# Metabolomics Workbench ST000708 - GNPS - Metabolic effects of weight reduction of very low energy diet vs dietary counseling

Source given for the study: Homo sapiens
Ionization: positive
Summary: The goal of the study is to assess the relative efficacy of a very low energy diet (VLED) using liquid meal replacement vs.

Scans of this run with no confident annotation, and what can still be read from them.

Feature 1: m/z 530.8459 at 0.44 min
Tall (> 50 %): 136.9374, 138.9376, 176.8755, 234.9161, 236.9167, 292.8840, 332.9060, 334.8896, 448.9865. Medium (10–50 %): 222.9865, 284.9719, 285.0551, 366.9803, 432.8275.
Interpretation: Likely inorganic or metal-containing ion. Confidence 0.65.

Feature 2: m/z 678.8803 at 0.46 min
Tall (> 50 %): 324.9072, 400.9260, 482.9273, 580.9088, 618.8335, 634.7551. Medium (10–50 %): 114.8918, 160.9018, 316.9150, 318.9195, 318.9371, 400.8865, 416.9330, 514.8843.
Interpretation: Likely inorganic or metal-containing ion. Confidence 0.65.

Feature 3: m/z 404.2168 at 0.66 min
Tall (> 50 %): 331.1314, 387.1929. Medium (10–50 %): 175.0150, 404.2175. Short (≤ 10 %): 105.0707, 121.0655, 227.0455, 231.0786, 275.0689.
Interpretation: Ranked ion formulas (unconfirmed): C21H30N3O5+ (82% of fragment height).

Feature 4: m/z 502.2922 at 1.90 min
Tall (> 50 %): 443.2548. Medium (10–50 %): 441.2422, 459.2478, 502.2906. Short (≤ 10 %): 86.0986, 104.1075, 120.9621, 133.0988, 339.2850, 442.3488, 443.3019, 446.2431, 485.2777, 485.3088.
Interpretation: Probably LPE 18:1, C23H46NO7P, as [M+Na]+. Confidence 0.83.
Peaks:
  104.1075: C5H14NO+
  459.2478: C21H41NaO7P+
  502.2906: C23H46NNaO7P+ precursor

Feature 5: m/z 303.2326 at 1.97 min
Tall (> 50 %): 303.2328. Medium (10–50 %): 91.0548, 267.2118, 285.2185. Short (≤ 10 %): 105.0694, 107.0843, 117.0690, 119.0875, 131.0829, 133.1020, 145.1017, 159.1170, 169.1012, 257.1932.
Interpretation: Composition C20H31O2+; not identified further.

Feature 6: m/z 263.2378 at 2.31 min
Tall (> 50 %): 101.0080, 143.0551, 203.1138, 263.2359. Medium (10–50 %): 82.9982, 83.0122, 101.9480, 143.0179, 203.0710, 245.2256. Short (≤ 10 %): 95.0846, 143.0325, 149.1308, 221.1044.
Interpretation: Unknown.

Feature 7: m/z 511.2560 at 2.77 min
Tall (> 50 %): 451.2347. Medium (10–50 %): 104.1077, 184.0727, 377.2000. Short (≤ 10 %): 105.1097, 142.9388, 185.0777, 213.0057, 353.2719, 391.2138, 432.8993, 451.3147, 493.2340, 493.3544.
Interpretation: Neutral losses: C2H4O2 to 451.2347. Low-mass fragments fit 104.1077 C5H14NO+.

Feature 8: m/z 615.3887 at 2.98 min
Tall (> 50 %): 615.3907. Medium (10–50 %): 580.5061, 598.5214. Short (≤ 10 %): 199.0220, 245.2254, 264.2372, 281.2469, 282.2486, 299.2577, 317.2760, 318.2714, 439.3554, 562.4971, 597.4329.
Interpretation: Composition C34H56NaO8+; not identified further. Another ion of the same compound would help confirm this.
